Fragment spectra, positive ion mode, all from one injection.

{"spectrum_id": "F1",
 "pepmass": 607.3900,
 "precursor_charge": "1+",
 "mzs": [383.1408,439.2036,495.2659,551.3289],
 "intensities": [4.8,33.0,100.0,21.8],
 "label": ["C22H24O4P+","C26H32O4P+","C30H40O4P+","C34H48O4P+ (loss of C4H8)"]}
Assignment: C38H56O4P+; most likely C38H55O4P as [M+H]+. No structure assigned. Estimated probability 0.88. Eluted at 3564 s.
Possible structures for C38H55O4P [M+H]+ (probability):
CC(C)(C)c1ccc(OP(=O)(Oc2ccc(C(C)(C)C)cc2C(C)(C)C)Oc2ccc(C(C)(C)C)cc2C(C)(C)C)cc1 (in silico) 16%
(2-tert-butylphenyl) bis(2,4-ditert-butylphenyl) phosphate, CC(C)(C)c1ccc(OP(=O)(Oc2ccccc2C(C)(C)C)Oc2ccc(C(C)(C)C)cc2C(C)(C)C)c(C(C)(C)C)c1 4%
something else 80%

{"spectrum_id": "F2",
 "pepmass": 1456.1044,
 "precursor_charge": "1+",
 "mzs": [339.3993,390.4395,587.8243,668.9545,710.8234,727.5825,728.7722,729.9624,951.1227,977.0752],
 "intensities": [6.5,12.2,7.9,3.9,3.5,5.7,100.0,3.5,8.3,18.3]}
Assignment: Best ion formula, uncertain: C82H157N2O14P2+. Another ion of the same compound would help confirm this. Some main peaks are unassigned, so the spectrum may be mixed. Eluted at 3548 s.

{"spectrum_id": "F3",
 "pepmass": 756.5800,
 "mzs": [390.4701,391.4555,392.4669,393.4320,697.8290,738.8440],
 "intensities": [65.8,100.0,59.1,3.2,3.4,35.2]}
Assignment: Best ion formula, uncertain: C43H81NO7P+. The selected precursor is its M+2 isotope peak. Eluted at 3552 s.

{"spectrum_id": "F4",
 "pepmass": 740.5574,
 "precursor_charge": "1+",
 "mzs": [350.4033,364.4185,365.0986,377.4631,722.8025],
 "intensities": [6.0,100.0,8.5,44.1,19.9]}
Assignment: Best ion formula, uncertain: C42H79NO7P+. Some main peaks are unassigned, so the spectrum may be mixed. Eluted at 3523 s.

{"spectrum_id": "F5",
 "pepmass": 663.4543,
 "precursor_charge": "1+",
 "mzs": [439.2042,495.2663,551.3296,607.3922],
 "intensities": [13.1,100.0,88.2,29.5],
 "label": ["C26H32O4P+","C30H40O4P+","C34H48O4P+","C38H56O4P+ (loss of C4H8)"]}
Assignment: [M+H]+ of C42H63O4P, probably Tris(2,4-di-tert-butylphenyl)phosphate, CC(C)(C)c1ccc(OP(=O)(Oc2ccc(C(C)(C)C)cc2C(C)(C)C)Oc2ccc(C(C)(C)C)cc2C(C)(C)C)c(C(C)(C)C)c1. Estimated probability 0.80. Eluted at 3561 s.
Possible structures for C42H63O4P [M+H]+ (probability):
Tris(2,4-di-tert-butylphenyl)phosphate, CC(C)(C)c1ccc(OP(=O)(Oc2ccc(C(C)(C)C)cc2C(C)(C)C)Oc2ccc(C(C)(C)C)cc2C(C)(C)C)c(C(C)(C)C)c1 80%
tris(3,5-ditert-butylphenyl) phosphate, CC(C)(C)c1cc(OP(=O)(Oc2cc(C(C)(C)C)cc(C(C)(C)C)c2)Oc2cc(C(C)(C)C)cc(C(C)(C)C)c2)cc(C(C)(C)C)c1 4%
something else 16%

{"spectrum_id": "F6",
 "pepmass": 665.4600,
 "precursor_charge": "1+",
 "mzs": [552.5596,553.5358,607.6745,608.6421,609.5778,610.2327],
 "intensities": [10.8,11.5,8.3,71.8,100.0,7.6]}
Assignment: Best ion formula, uncertain: C42H64O4P+. The selected precursor is its M+2 isotope peak. Eluted at 3562 s.

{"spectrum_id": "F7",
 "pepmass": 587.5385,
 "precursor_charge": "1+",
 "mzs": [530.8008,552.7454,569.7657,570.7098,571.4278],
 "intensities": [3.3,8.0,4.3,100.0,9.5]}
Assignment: Best ion formula, uncertain: C39H71O3+. This scan alone may not settle the call. Some main peaks are unassigned, so the spectrum may be mixed. Eluted at 3518 s.

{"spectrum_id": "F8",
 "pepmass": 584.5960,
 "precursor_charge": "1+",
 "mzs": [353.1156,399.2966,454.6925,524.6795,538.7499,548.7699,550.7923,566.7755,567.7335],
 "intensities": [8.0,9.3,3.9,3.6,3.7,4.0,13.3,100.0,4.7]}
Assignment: Best ion formula, uncertain: C37H78NO3+. This scan alone may not settle the call. Some main peaks are unassigned, so the spectrum may be mixed. Eluted at 3532 s.

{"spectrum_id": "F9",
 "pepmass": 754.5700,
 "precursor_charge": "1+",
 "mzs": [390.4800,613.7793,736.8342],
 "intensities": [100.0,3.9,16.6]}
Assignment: Ion formula C43H81NO7P+; adduct and structure open. This scan alone may not settle the call. Some main peaks are unassigned, so the spectrum may be mixed. Eluted at 3544 s.

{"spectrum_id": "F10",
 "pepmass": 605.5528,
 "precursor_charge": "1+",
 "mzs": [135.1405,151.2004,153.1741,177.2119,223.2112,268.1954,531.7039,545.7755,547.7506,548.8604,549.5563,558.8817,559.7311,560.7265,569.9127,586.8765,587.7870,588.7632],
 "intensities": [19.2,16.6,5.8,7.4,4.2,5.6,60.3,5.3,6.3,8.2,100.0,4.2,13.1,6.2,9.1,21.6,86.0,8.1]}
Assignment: Ion formula C39H73O4+; adduct and structure open. This scan alone may not settle the call. Eluted at 3558 s.

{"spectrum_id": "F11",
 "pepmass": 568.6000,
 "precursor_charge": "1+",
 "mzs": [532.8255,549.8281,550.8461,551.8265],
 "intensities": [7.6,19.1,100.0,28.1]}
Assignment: Likely inorganic or metal-containing ion. Estimated probability 0.80. Eluted at 3497 s.

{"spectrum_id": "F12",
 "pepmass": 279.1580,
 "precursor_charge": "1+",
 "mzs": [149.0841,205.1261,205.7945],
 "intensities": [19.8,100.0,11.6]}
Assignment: Best ion formula, uncertain: C16H23O4+. Some main peaks are unassigned, so the spectrum may be mixed. Eluted at 3546 s.

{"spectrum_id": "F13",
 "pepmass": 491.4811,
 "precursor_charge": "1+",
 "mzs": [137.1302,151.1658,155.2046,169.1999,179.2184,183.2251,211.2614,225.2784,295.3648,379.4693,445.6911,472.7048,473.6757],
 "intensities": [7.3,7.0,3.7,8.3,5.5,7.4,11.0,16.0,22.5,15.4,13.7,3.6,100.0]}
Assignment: Best ion formula, uncertain: C33H63O2+. This scan alone may not settle the call. Some main peaks are unassigned, so the spectrum may be mixed. Eluted at 3506 s.

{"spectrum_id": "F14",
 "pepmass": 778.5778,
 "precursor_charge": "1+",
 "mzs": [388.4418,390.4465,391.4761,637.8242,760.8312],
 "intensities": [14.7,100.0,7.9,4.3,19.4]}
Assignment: Ion formula C45H81NO7P+; adduct and structure open. This scan alone may not settle the call. Some main peaks are unassigned, so the spectrum may be mixed. Eluted at 3519 s.

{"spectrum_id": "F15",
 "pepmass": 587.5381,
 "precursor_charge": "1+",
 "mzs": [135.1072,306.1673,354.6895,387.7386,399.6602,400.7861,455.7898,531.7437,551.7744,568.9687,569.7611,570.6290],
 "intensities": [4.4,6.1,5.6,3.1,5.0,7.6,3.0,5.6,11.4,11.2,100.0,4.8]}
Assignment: Best ion formula, uncertain: C39H71O3+. This scan alone may not settle the call. Some main peaks are unassigned, so the spectrum may be mixed. Eluted at 3540 s.

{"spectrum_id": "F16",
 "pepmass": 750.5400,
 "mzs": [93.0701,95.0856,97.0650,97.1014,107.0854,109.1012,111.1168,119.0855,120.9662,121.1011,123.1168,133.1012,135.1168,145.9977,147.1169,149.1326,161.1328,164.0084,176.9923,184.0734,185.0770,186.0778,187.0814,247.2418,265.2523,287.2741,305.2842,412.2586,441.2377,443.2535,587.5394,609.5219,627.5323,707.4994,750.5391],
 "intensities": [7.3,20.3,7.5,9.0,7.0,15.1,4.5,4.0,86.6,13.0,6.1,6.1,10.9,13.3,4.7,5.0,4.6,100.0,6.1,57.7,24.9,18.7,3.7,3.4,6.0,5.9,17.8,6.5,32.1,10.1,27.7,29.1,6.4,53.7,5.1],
 "label": ["C7H9+","C7H11+","C6H9O+","C7H13+","C8H11+","C8H13+","C8H15+","C9H11+","","C9H13+","C9H15+","C10H13+","C10H15+","C2H6NNaO3P+","C11H15+","C11H17+","C12H17+","C2H8NNaO4P+","C3H7NaO5P+","","","","","","","C21H35+","C21H37O+","","","","","C39H70NaO3+","C39H72NaO4+","C39H73NaO7P+ (loss of C2H5N)","C41H78NNaO7P+ (precursor)"]}
Assignment: Ion formula C41H78NNaO7P+; adduct and structure open. This scan alone may not settle the call. Estimated probability 0.92. Eluted at 3527 s.

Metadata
Source: Homo sapiens
Mass spectrometer: LTQ Orbitrap Velos
Study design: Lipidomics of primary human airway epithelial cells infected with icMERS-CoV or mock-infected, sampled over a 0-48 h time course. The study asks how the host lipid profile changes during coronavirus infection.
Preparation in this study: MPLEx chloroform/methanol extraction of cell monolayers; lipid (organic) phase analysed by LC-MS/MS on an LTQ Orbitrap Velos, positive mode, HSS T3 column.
Material: primary human airway epithelial cells
Method: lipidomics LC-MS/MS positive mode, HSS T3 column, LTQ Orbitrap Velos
Treatment: mock infection
Time: 24 h
Title: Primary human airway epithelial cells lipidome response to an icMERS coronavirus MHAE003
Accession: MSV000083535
